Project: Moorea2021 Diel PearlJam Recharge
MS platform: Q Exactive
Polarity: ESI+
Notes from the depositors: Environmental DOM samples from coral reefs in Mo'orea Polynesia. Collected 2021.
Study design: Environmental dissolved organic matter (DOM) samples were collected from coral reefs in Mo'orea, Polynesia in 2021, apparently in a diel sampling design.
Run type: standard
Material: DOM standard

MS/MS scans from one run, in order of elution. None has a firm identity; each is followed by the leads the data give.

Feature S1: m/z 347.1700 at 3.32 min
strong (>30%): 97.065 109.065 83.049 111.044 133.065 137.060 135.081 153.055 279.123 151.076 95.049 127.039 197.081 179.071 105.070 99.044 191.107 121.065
Formula candidates: C16H27O8+ (score 0.90, explains 96%). If right, neutral C16H26O8, [M+H]+. Assuming C16H27O8+: fragment formulas: 279.123 C15H19O5+, 197.081 C10H13O4+, 179.071 C10H11O3+, 153.055 C8H9O3+, 151.076 C9H11O2+, 137.060 C8H9O2+, 135.081 C9H11O+, 133.065 C9H9O+, 127.039 C6H7O3+, 121.065 C8H9O+, 111.044 C6H7O2+, 109.065 C7H9O+, 105.070 C8H9+, 99.044 C5H7O2+, 97.065 C6H9O+, 95.049 C6H7O+, 83.049 C5H7O+.

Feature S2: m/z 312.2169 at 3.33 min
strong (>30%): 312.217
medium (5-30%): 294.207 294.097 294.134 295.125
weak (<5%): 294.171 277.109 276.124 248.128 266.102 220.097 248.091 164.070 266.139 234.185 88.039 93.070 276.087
Best ion formula, uncertain: C17H30NO4+.

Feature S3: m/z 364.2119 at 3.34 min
strong (>30%): 364.212 [precursor]
medium (5-30%): 332.186 [C19H26NO4+ loss of CH4O]
weak (<5%): 311.113 346.130 124.112 [C8H14N+] 185.081 [C9H13O4+] 97.065 [C6H9O+] 111.044 [C6H7O2+] 109.065 [C7H9O+] 347.123 346.171 329.121 293.102 83.049 [C5H7O+] 153.055 [C8H9O3+] 95.049 [C6H7O+] 314.176 [C19H24NO3+ loss of CH6O2] 347.167
C20H30NO5+; most likely C20H29NO5 as [M+H]+. No structure assigned.

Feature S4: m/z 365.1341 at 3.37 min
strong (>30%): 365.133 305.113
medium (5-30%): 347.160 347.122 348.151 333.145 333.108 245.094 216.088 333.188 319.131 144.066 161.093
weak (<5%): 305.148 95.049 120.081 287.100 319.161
Precursor loses CH4O to 333.108, C2H4O2 to 305.113. Fragments with one fitting formula: 144.066 C6H10NO3+, 120.081 C8H10N+, 95.049 C6H7O+.

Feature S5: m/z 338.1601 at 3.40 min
strong (>30%): 338.160 [precursor]
medium (5-30%): 164.071 [C9H10NO2+] 111.044 [C6H7O2+] 321.143
weak (<5%): 320.151 320.115 306.135 196.097 [C10H14NO3+] 83.049 [C5H7O+] 292.155 [C16H22NO4+ loss of CH2O2] 221.130 264.160 [C15H22NO3+ loss of C2H2O3] 320.186 236.165 [C14H22NO2+] 321.106 136.076 [C8H10NO+] 303.132 274.107 [C15H16NO4+ loss of C2H8O2]
Best ion formula, uncertain: C17H24NO6+. This spectrum alone may not be enough to confirm it.

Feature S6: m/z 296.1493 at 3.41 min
strong (>30%): 296.150 [precursor]
medium (5-30%): 250.144 [C14H20NO3+ loss of CH2O2] 278.139 [C15H20NO4+ loss of H2O] 279.128 165.091 [C10H13O2+] 149.096 [C10H13O+] 278.103 192.102 [C11H14NO2+] 134.060 [C8H8NO+] 278.175 208.133 [C12H18NO2+ loss of C3H4O3] 238.107 [C12H16NO4+ loss of C3H6O] 222.149 [C13H20NO2+ loss of C2H2O3] 250.108 [C13H16NO4+ loss of C2H6O] 264.123 [C14H18NO4+ loss of CH4O] 191.106 [C12H15O2+] 115.039 [C5H7O3+]
weak (<5%): 264.084
C15H22NO5+; most likely C15H21NO5 as [M+H]+. No structure assigned.

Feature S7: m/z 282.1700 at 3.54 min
strong (>30%): 282.170 [precursor]
medium (5-30%): 264.087 264.160 [C15H22NO3+ loss of H2O] 83.049 [C5H7O+] 264.123 250.107 115.076 [C6H11O2+] 151.097 [C6H15O4+] 190.086 246.149 [C15H20NO2+ loss of 2 H2O] 218.082
weak (<5%): 101.060 [C5H9O2+] 138.128 [C9H16N+] 264.196 204.102 [C12H14NO2+ loss of C3H10O2] 222.112 [C12H16NO3+ loss of C3H8O] 89.060 137.060 [C8H9O2+]
Best ion formula, uncertain: C15H24NO4+.

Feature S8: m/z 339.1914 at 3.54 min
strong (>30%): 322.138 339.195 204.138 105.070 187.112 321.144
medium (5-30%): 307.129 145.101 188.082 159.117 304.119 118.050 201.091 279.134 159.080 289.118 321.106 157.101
Fragments with one fitting formula: 159.117 C12H15+, 157.101 C12H13+, 145.101 C11H13+, 118.050 C4H8NO3+, 105.070 C8H9+.

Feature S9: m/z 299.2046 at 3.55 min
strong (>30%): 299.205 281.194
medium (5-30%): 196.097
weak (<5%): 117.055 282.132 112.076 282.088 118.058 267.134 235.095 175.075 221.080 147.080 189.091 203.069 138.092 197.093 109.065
Best ion formula, uncertain: C16H28NO4+. The selected precursor is its M+1 isotope peak.

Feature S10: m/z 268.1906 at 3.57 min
strong (>30%): 268.191 [precursor]
medium (5-30%): 140.107 [C8H14NO+] 250.181 [C15H24NO2+ loss of H2O] 154.123 [C9H16NO+] 250.108 236.092 251.140 250.145 208.096
weak (<5%): 222.112 99.044 [C5H7O2+] 236.128 190.086 87.044 [C4H7O2+] 124.076 [C7H10NO+] 218.117 250.070 109.101 [C8H13+]
C15H26NO3+; most likely C15H25NO3 as [M+H]+. No structure assigned.

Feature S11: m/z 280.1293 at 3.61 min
strong (>30%): 181.097 [C9H13N2O2+ loss of C4H5NO2] 141.001 262.144
medium (5-30%): 107.060 [C6H7N2+] 149.071 [C8H9N2O+] 262.108 248.090 124.076 [C7H10NO+] 248.128 220.097 [C12H14NO3+ loss of CH4N2O] 100.039 [C4H6NO2+] 230.119 202.123 234.112 230.081 262.185 202.086 [C12H12NO2+ loss of CH6N2O2] 146.060 [C9H8NO+]
Best ion formula, uncertain: C13H18N3O4+.

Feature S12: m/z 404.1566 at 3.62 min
strong (>30%): 141.091 [C8H13O2+]
medium (5-30%): 81.070 [C6H9+] 109.065 [C7H9O+] 369.121 351.111 323.116 99.081 [C6H11O+] 305.105 297.100 351.147 341.127 333.136 277.109 369.158 309.100 333.100 263.093 291.089
Best ion formula, uncertain: C17H26NO10+. A better scan would help confirm this.

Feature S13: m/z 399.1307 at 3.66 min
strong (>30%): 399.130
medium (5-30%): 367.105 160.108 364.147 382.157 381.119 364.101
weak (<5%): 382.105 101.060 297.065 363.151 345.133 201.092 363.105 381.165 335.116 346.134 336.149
Precursor loses NH3 to 382.105, H2O to 381.119, CH4O to 367.105, CH2O2 + H2O to 335.116. Fragments with one fitting formula: 160.108 C6H14N3O2+, 101.060 C5H9O2+.

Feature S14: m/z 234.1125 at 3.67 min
strong (>30%): 234.113 [precursor]
medium (5-30%): 199.097 167.070 [C9H11O3+ loss of C4H5N] 202.087 [C12H12NO2+ loss of CH4O] 121.065 [C8H9O+] 190.086 [C11H12NO2+ loss of C2H4O] 181.123 139.075 [C8H11O2+ loss of C5H5NO] 181.086 [C10H13O3+ loss of C3H3N] 125.060 [C7H9O2+]
weak (<5%): 188.143 174.091 [C11H12NO+ loss of C2H4O2] 141.055 [C7H9O3+ loss of C6H7N] 216.102 [C13H14NO2+ loss of H2O] 217.108 121.101 [C9H13+] 149.060 [C9H9O2+ loss of C4H7NO] 153.091 [C9H13O2+ loss of C4H3NO]
The ion is C13H16NO3+.

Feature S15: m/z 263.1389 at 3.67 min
strong (>30%): 263.139 [precursor]
medium (5-30%): 231.113 [C13H15N2O2+ loss of CH4O] 245.130 157.086 [C8H13O3+] 116.071 [C5H10NO2+] 203.120 120.081 [C8H10N+] 143.070 [C7H11O3+]
weak (<5%): 141.001 195.102 [C11H15O3+ loss of C3H4N2] 125.060 [C7H9O2+] 97.065 [C6H9O+] 121.065 [C8H9O+] 203.081 [C11H11N2O2+ loss of C3H8O] 93.070 [C7H9+] 111.044 [C6H7O2+] 135.080 [C9H11O+] 217.043
Best ion formula, uncertain: C14H19N2O3+.
